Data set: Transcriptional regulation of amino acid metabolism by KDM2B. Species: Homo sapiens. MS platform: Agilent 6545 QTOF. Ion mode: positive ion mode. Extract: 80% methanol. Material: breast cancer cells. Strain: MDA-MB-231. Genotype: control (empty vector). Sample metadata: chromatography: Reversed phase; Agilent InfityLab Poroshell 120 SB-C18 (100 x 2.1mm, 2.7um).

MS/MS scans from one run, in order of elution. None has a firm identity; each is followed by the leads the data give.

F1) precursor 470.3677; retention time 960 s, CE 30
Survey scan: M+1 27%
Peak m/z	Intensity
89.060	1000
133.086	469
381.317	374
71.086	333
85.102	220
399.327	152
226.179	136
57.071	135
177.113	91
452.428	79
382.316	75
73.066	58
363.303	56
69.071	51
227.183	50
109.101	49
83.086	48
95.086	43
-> Tentatively CCCCCCCCCOCCOCCOCCOCCOCCOCCOCCO or a related isomer (C23H48O8, [M+NH4]+). Class: Organooxygen compounds. Confidence 0.51.
Peaks: m/z 177.113 C8H17O4+ | m/z 133.086 C6H13O3+ | m/z 109.101 C8H13+ | m/z 95.086 C7H11+ | m/z 89.060 C4H9O2+ | m/z 85.102 C6H13+ | m/z 83.086 C6H11+ | m/z 73.066 C4H9O+ | m/z 71.086 C5H11+ | m/z 69.071 C5H9+ | m/z 57.071 C4H9+
Possible structures for C23H48O8 [M+NH4]+ (probability): CCCCCCCCCOCCOCCOCCOCCOCCOCCOCCO, p=0.40 | none of these, p=0.60

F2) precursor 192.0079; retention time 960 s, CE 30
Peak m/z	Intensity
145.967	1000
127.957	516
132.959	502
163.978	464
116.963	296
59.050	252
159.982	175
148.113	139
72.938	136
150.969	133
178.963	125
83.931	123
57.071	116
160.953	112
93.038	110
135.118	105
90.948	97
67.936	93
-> Reads as inorganic or metal-containing ion. Confidence 0.80.

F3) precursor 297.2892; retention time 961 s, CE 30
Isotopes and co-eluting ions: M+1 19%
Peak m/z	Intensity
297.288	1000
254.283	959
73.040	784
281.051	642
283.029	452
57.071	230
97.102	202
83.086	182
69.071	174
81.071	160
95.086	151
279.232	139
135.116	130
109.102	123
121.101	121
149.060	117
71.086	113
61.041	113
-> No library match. Formula: undetermined. Small ions: 109.102 C8H13+, 97.102 C7H13+, 95.086 C7H11+, 83.086 C6H11+, 73.040 C2H5N2O+.

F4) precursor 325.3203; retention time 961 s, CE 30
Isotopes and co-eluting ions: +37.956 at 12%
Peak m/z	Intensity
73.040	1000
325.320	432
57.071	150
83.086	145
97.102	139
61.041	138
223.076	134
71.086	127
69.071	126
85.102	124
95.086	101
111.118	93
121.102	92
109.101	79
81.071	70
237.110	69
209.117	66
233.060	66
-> Best ion formula, uncertain: C20H41N2O+. The call may need more than this one scan. Confidence 0.81.
Peaks: m/z 325.320 C20H41N2O+ precursor | m/z 121.102 C9H13+ | m/z 111.118 C8H15+ | m/z 109.101 C8H13+ | m/z 97.102 C7H13+ | m/z 95.086 C7H11+ | m/z 85.102 C6H13+ | m/z 83.086 C6H11+ | m/z 81.071 C6H9+ | m/z 73.040 C2H5N2O+ | m/z 71.086 C5H11+ | m/z 69.071 C5H9+ | m/z 57.071 C4H9+
Possible structures for C20H40N2O [M+H]+ (probability): [(Z)-nonadec-9-enyl]urea, CCCCCCCCCC=CCCCCCCCCNC(N)=O, p=0.28 | none of these, p=0.72

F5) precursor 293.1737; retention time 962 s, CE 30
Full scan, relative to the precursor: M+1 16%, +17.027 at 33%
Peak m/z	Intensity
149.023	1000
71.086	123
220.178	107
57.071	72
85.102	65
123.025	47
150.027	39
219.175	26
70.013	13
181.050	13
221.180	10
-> Tentatively 2-nonoxycarbonylbenzoic acid, CCCCCCCCCOC(=O)c1ccccc1C(=O)O or a related isomer (C17H24O4, [M+H]+). Class: Benzene and substituted derivatives. Confidence 0.52.
Peaks: m/z 149.023 C8H5O3+ | m/z 85.102 C6H13+ | m/z 71.086 C5H11+ | m/z 57.071 C4H9+
Possible structures for C17H24O4 [M+H]+ (probability): monoisononyl phthalate, CC(C)CCCCCCOC(=O)c1ccccc1C(=O)O, p=0.18 | 2-nonoxycarbonylbenzoic acid, CCCCCCCCCOC(=O)c1ccccc1C(=O)O, p=0.17 | none of these, p=0.65

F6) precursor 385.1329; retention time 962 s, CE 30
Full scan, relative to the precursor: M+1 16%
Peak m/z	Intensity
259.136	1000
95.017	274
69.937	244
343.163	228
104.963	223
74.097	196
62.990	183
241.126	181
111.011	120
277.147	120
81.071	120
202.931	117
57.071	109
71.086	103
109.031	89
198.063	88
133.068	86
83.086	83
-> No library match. Formula: undetermined. Small ions: 83.086 C6H11+, 74.097 C4H12N+.

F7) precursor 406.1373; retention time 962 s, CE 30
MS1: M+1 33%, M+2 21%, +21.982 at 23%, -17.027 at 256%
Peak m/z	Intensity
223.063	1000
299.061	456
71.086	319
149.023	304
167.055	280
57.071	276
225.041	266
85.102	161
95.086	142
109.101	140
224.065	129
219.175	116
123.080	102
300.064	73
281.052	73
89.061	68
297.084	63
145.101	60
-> Reads as siloxane background ion. Confidence 0.95.

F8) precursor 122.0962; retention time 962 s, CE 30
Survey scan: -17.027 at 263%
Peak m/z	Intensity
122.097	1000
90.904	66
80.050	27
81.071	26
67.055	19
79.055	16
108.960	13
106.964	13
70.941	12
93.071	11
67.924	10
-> Composition C8H12N+; not identified further.

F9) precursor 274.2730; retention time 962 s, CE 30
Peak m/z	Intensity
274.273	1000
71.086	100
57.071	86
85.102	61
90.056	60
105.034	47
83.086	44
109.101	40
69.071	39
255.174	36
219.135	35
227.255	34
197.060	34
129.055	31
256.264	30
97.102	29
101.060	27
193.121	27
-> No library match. Formula: undetermined. Precursor loses H2O to 256.264. Small ions: 90.056 C3H8NO2+, 85.102 C6H13+.

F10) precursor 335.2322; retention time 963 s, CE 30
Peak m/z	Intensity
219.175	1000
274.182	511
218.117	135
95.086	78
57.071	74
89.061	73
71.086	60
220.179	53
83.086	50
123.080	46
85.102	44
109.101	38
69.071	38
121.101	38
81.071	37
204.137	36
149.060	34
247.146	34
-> Best ion formula, uncertain: C19H31N2O3+. Another ion of the same compound would help confirm this. Confidence 0.66.
Peaks: m/z 219.175 C15H23O+ | m/z 123.080 C8H11O+ | m/z 95.086 C7H11+ | m/z 85.102 C6H13+ | m/z 83.086 C6H11+ | m/z 71.086 C5H11+ | m/z 57.071 C4H9+

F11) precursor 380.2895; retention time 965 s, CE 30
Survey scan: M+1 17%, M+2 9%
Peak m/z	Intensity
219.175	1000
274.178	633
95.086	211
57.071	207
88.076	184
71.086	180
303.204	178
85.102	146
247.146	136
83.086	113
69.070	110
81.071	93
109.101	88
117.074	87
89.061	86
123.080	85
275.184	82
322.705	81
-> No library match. Formula: undetermined. Small ions: 123.080 C8H11O+, 109.101 C8H13+, 95.086 C7H11+, 89.061 C4H9O2+, 88.076 C4H10NO+, 85.102 C6H13+, 83.086 C6H11+, 69.070 C5H9+, 57.071 C4H9+.

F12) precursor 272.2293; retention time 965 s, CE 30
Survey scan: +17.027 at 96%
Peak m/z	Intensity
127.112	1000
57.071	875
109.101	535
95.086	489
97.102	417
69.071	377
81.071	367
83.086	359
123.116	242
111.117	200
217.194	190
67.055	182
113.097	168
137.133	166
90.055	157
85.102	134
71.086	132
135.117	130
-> Composition C16H31O3+; not identified further. What was isolated is the M+1 isotope of that ion. Confidence 0.97.

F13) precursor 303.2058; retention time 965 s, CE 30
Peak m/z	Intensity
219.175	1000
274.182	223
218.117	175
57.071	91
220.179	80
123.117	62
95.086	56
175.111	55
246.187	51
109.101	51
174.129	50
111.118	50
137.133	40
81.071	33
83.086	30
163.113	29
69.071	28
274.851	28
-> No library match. Candidate ion formulas, none certain: C18H27N2O2+ (score 0.24, explains 38%). Small ions: 174.129 C12H16N+, 95.086 C7H11+.

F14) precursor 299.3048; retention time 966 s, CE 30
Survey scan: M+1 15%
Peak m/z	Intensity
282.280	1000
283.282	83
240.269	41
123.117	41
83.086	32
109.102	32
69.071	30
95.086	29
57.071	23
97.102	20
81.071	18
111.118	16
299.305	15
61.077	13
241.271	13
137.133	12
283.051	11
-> Tentatively N-(2-aminoethyl)hexadecanamide, CCCCCCCCCCCCCCCC(=O)NCCN or a related isomer (C18H38N2O, [M+H]+). Confidence 0.58.
Peaks: m/z 299.305 C18H39N2O+ precursor | m/z 282.280 C18H36NO+ (NH3 lost) | m/z 240.269 C16H34N+ (C2H5NO lost) | m/z 123.117 C9H15+
Possible structures for C18H38N2O [M+H]+ (probability): N-(2-aminoethyl)hexadecanamide, CCCCCCCCCCCCCCCC(=O)NCCN, p=0.58 | none of these, p=0.42

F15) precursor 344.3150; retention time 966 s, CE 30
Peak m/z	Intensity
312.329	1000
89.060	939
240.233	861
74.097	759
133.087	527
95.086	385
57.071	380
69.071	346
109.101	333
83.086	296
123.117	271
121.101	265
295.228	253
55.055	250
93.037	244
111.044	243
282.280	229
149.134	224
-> Composition C20H42NO3+; not identified further. Confidence 0.98.
Peaks: m/z 282.280 C18H36NO+ (C2H6O2 lost) | m/z 240.233 C15H30NO+ | m/z 149.134 C11H17+ | m/z 123.117 C9H15+ | m/z 121.101 C9H13+ | m/z 111.044 C6H7O2+ | m/z 109.101 C8H13+ | m/z 95.086 C7H11+ | m/z 83.086 C6H11+ | m/z 74.097 C4H12N+ | m/z 69.071 C5H9+ | m/z 57.071 C4H9+ | m/z 55.055 C4H7+
